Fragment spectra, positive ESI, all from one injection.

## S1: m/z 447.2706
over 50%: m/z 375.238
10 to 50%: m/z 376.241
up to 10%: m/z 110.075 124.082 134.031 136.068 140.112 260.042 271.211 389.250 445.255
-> Best ion formula, uncertain: C24H40NaO6+. Another ion of the same compound would help confirm this. Observed at 279 s.

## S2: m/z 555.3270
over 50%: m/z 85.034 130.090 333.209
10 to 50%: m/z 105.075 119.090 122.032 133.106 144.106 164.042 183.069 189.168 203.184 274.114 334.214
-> Best ion formula, uncertain: C26H48N2NaO9+. This spectrum alone may not be enough to confirm it. Observed at 328 s.

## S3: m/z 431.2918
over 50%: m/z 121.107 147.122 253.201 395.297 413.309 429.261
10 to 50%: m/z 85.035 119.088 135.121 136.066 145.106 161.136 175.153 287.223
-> Best ion formula, uncertain: C25H39N2O4+. Much of the strong signal is not assigned to this ion. Observed at 329 s.

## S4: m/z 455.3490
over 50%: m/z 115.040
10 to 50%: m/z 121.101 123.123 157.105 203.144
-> Candidate ion formulas, none certain: C25H47N2O5+ 0.33. Observed at 444 s.

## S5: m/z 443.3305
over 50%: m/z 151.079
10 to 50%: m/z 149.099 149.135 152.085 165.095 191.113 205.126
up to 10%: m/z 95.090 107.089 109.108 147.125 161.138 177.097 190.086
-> No confident match or formula. Observed at 477 s.

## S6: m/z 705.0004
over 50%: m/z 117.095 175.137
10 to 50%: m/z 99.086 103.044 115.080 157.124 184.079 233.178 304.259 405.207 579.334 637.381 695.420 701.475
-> Unknown. Observed at 493 s.

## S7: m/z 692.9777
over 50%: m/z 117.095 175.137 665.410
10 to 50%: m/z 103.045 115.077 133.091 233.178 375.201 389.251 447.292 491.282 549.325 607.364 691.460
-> Unknown. Observed at 508 s.

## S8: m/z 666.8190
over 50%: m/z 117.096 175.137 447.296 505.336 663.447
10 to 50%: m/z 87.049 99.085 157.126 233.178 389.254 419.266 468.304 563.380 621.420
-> Likely inorganic or metal-containing ion. This scan alone may not settle the call. Estimated probability 0.69. Observed at 603 s.

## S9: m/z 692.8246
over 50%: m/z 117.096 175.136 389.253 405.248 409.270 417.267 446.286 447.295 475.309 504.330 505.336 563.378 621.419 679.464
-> Likely inorganic or metal-containing ion. This scan alone may not settle the call. Estimated probability 0.74. Observed at 634 s.

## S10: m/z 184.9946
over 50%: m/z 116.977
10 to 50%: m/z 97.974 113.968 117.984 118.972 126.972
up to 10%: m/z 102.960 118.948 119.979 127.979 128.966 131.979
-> Likely inorganic or metal-containing ion. Estimated probability 0.80. Observed at 746 s.

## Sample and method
Organism: Mus musculus
Instrument: impact
Run details: infection phase: post; treatment: uninfected control; material: feces; latitude and longitude as deposited: 32.84 N, 117.26 W; extract: 50% methanol; time: day 49 post-infection; health: healthy; method: LC-MS C18 positive ESI, maXis Impact
Accession: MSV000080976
